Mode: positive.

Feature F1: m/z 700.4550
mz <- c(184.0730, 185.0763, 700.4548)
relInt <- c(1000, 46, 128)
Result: Likely the lipid PS O-31:4 (C37H66NO9P, [M+H]+). This scan alone may not settle the call. RT 8.0 min.
Annotated peaks: 184.0730 = C5H15NO4P+; 700.4548 = C37H67NO9P+ precursor

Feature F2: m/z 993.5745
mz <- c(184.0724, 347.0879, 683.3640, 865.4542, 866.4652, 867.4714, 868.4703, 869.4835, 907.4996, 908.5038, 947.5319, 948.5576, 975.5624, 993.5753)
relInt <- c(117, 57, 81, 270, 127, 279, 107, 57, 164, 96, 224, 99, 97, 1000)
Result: Mass differences fit H2O to 975.5624, C2H6O to 947.5319. No formula scored well. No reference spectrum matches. RT 8.8 min.

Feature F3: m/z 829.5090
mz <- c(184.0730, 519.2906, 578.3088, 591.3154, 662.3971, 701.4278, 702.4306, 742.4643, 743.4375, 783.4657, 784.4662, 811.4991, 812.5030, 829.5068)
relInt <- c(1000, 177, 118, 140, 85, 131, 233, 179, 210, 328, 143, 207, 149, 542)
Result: Mass differences fit H2O to 811.4991, C2H6O to 783.4657. No formula scored well. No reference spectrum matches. RT 9.1 min.

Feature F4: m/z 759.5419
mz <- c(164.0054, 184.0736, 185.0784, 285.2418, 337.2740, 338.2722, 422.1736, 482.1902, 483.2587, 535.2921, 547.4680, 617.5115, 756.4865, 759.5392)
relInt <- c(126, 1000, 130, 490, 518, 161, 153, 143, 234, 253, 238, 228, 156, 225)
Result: No formula scored well. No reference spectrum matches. RT 10.5 min.

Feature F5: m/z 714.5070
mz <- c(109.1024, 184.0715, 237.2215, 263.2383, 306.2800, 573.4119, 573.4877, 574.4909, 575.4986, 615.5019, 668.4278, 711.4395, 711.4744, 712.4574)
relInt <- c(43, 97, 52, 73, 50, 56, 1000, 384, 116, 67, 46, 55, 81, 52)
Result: Ion formula C39H73NO8P+; adduct and structure open. Likely class: Glycerophospholipids. This scan alone may not settle the call. RT 10.6 min.
Annotated peaks: 237.2215 = C16H29O+; 306.2800 = C20H36NO+; 573.4877 = C37H65O4+

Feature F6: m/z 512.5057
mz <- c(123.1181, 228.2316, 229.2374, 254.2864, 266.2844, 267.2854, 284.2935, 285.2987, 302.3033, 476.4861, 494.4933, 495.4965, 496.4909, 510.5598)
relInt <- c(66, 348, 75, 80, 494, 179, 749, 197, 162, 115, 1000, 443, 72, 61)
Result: A weak lead: Cer 32:0;O2, C32H65NO3, [M+H]+. RT 11.0 min.
Annotated peaks: 228.2316 = C14H30NO+; 266.2844 = C18H36N+; 284.2935 = C18H38NO+; 302.3033 = C18H40NO2+; 494.4933 = C32H64NO2+

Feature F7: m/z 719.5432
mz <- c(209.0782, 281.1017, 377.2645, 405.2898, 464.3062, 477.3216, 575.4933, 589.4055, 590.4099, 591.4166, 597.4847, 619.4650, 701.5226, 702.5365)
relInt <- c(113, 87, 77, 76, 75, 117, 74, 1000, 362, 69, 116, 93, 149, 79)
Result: Tentative composition C41H76NaO8+. Another ion of the same compound would help confirm this. RT 11.7 min.
Annotated peaks: 209.0782 = C9H14NaO4+; 281.1017 = C14H17O6+; 377.2645 = C21H38NaO4+; 589.4055 = C33H58NaO7+

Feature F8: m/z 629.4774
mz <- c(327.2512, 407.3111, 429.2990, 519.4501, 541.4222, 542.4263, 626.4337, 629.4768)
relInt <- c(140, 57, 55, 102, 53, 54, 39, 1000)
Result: Tentative composition C37H66NaO6+. RT 11.9 min.
Annotated peaks: 407.3111 = C23H44NaO4+; 429.2990 = C25H42NaO4+; 519.4501 = C35H60NaO+; 542.4263 = C33H59NaO4+•; 629.4768 = C37H66NaO6+ precursor

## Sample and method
Source given for the study: food metagenome
Instrument: maXis
Study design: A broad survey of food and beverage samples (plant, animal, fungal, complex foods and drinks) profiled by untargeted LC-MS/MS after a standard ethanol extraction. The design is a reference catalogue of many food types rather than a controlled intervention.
Extract: ethanol-water (19:1)
Material: Peas_green_cooked_NS_as_to_form_NS_as_to_fat_added_in_cooking
Setting: solid material, frozen
Food category: food_source_plant
Method: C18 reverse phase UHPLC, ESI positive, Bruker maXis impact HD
Title: GFOP - Food - Beverage - Data set 1
